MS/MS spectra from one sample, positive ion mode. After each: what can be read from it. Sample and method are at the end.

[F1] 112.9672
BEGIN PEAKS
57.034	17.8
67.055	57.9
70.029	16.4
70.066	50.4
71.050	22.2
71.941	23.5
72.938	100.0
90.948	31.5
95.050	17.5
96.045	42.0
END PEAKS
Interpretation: No formula scored well. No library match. RT = 2 s

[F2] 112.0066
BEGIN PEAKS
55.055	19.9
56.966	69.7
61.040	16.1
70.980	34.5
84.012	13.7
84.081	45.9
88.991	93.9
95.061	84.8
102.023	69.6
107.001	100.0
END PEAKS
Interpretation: Probably not a sample metabolite as such: calcium adduct ion, CaC3H6NO+. (p = 0.60). RT = 43 s

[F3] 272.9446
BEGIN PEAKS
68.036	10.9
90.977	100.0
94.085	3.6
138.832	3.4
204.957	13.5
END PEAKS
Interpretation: Reads as inorganic or metal-containing ion. (p = 0.65). RT = 45 s

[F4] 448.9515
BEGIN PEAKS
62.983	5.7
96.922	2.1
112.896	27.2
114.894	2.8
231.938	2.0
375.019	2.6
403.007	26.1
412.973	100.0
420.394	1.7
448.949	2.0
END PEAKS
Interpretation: Reads as inorganic or metal-containing ion. (p = 0.80). RT = 47 s

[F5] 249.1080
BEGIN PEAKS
58.066	3.5
59.074	2.8
70.066	7.2 (C4H8N+)
86.061	2.8
116.071	60.4 (C5H10NO2+)
118.087	100.0 (C5H12NO2+)
132.066	7.9 (C5H10NO3+)
132.077	6.2
160.061	8.8 (C6H10NO4+ (C3H7NO2 lost))
249.108	17.0 (precursor)
END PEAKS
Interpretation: Tentatively 2-[2-[bis(carboxymethyl)amino]ethyl-methylamino]acetic acid, CN(CCN(CC(=O)O)CC(=O)O)CC(=O)O (C9H16N2O6, [M+H]+). (p = 0.62). RT = 51 s.
Candidates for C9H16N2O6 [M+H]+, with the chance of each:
- 2-[2-[bis(carboxymethyl)amino]ethyl-methylamino]acetic acid, CN(CCN(CC(=O)O)CC(=O)O)CC(=O)O: 62%
- CC(NCCN(CC(=O)O)CC(=O)O)C(=O)O (in silico): 3%
- not listed: 35%

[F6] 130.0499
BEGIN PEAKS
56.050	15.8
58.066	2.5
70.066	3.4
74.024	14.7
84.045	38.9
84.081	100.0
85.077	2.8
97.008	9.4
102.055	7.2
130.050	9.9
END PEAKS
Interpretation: Ion formula C5H8NO3+; adduct and structure open. RT = 64 s

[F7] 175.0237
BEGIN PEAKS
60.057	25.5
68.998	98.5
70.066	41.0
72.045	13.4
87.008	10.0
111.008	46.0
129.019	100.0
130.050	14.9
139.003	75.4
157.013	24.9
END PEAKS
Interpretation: Neutral losses: H2O to 157.013, 2 H2O to 139.003, CH2O2 to 129.019, CH2O2 + H2O to 111.008. Fragments with one fitting formula: 111.008 C5H3O3+, 87.008 C3H3O3+. No formula scored well. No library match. RT = 78 s

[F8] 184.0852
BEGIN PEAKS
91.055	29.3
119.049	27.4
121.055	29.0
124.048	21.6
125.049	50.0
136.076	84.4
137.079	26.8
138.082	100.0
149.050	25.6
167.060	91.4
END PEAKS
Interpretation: Neutral losses: NH3 to 167.060, H2O + NH3 to 149.050. Fragments with one fitting formula: 91.055 C7H7+. No formula scored well. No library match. RT = 84 s

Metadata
Organism or sample type: Mus musculus domesticus
Instrument: Q Exactive
Material: serum
Project: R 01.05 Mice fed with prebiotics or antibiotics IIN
